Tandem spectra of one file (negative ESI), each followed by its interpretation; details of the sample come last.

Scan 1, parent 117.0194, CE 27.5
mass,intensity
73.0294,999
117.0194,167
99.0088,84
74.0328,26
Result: Losses from the precursor: CO2 to 73.0294. Assigned ions: 99.0088 C4H3O3-, 73.0294 C3H5O2-. [M-H]- of C4H6O4, probably Succinic acid, O=C(O)CCC(=O)O. Confidence 0.73.
Structure candidates for C4H6O4 [M-H]-, most likely first: Succinic acid, O=C(O)CCC(=O)O 73% | not listed 27%

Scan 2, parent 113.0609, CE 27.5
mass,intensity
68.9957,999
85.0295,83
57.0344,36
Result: C6H9O2-; most likely C6H10O2 as [M-H]-. No structure assigned. Much of the strong signal is not assigned to this ion.

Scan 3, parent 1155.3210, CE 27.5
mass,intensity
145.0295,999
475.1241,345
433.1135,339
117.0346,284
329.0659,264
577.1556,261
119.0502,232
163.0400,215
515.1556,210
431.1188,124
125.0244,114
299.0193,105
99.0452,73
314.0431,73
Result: Fragment formulas: 475.1241 C23H23O11-, 433.1135 C21H21O10-, 145.0295 C9H5O2-. Tentative composition C54H59O28-. Confidence 0.88.

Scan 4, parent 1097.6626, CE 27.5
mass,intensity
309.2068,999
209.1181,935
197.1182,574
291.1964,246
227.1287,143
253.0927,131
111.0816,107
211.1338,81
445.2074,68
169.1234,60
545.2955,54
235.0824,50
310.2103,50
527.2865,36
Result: Fragments with one fitting formula: 169.1234 C10H17O2-, 111.0816 C7H11O-.

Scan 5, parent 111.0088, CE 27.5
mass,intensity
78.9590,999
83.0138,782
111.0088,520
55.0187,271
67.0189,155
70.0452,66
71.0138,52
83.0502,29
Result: Losses from the precursor: CO to 83.0138, CO2 to 67.0189. C5H3O3-; most likely C5H4O3 as [M-H]-. No structure assigned. Confidence 1.00.
Structure candidates for C5H4O3 [M-H]-, most likely first: 3-hydroxy-2H-pyran-2-one, O=c1occcc1O 30% | 5-hydroxyfuran-2-carbaldehyde, O=Cc1ccc(O)o1 11% | 3-hydroxyfuran-2-carbaldehyde, O=Cc1occc1O 6% | 5-hydroxypyran-2-one, O=c1ccc(O)co1 5% | 5-hydroxycyclopent-3-ene-1,2-dione, O=C1C=CC(O)C1=O (in silico) 3% | not listed 45%

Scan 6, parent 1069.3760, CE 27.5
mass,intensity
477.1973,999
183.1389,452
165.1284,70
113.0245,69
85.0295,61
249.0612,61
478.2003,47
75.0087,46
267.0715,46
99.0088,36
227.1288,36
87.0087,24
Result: Fragments with one fitting formula: 113.0245 C5H5O3-, 85.0295 C4H5O2-.

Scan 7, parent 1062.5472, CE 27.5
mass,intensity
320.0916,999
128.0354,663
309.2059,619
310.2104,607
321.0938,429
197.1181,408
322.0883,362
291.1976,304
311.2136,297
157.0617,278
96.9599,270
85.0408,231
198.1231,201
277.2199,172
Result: Fragments with one fitting formula: 157.0617 C6H9N2O3-, 128.0354 C5H6NO3-, 85.0408 C3H5N2O-.

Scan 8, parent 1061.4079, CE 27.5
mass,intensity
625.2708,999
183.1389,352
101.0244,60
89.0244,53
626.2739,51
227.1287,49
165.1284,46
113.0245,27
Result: Fragments with one fitting formula: 101.0244 C4H5O3-, 89.0244 C3H5O3-.

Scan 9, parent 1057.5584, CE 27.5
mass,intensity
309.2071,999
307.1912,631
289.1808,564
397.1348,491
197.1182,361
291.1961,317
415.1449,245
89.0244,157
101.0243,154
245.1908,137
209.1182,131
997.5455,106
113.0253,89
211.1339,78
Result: Fragments with one fitting formula: 101.0243 C4H5O3-, 89.0244 C3H5O3-.

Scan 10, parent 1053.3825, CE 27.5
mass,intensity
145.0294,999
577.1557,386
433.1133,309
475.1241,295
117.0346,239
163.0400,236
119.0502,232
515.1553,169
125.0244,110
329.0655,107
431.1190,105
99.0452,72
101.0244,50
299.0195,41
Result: Fragments with one fitting formula: 125.0244 C6H5O3-, 99.0452 C5H7O2-.

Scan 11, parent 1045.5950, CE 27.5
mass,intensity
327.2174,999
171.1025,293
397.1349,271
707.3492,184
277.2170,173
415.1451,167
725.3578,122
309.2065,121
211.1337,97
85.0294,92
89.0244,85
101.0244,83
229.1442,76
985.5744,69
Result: Main product ions: 327.2174 C18H31O5-, 171.1025 C9H15O3-. Tentative composition C53H89O20-. Confidence 0.60.

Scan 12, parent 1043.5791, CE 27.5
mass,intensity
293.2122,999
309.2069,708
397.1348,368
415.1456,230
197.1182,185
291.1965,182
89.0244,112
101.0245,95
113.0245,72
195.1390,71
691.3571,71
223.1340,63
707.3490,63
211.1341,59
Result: Fragments with one fitting formula: 113.0245 C5H5O3-, 101.0245 C4H5O3-, 89.0244 C3H5O3-.

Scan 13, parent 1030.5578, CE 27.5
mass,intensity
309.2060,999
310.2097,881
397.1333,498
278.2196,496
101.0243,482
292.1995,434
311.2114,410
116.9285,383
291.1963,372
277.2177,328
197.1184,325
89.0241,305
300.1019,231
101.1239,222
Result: Fragments with one fitting formula: 101.0243 C4H5O3-, 89.0241 C3H5O3-.

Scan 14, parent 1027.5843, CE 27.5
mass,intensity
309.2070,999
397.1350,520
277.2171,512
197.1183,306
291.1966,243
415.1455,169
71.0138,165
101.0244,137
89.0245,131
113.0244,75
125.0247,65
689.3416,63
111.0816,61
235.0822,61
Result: Fragments with one fitting formula: 125.0247 C6H5O3-, 113.0244 C5H5O3-, 111.0816 C7H11O-, 101.0244 C4H5O3-, 89.0245 C3H5O3-, 71.0138 C3H3O2-.

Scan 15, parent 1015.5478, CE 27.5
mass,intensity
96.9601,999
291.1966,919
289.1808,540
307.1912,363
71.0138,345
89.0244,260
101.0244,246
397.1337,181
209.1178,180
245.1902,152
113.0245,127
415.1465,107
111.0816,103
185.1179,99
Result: Fragments with one fitting formula: 113.0245 C5H5O3-, 111.0816 C7H11O-, 101.0244 C4H5O3-, 89.0244 C3H5O3-, 71.0138 C3H3O2-.

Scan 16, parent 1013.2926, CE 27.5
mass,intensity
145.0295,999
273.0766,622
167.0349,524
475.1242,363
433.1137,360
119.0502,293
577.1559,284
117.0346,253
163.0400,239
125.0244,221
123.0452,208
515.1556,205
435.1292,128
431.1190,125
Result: Tentative composition C48H53O24-. Confidence 0.83.

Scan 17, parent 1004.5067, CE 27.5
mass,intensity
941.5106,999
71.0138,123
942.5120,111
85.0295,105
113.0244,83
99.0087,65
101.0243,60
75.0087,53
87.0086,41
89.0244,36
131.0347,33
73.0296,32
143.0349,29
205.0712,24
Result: Fragments with one fitting formula: 113.0244 C5H5O3-, 101.0243 C4H5O3-, 99.0087 C4H3O3-, 85.0295 C4H5O2-, 75.0087 C2H3O3-, 71.0138 C3H3O2-.

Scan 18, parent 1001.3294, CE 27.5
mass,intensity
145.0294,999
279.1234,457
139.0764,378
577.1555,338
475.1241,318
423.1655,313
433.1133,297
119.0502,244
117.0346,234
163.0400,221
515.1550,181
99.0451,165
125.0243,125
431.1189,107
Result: Assigned ions: 577.1555 C27H29O14-, 475.1241 C23H23O11-, 423.1655 C21H27O9-, 279.1234 C15H19O5-, 145.0294 C9H5O2-, 139.0764 C8H11O2-. Tentative composition C48H57O23-. Confidence 0.87.

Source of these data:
Source given for the study: Robinia pseudoacacia
Instrument: Q Exactive
Dataset: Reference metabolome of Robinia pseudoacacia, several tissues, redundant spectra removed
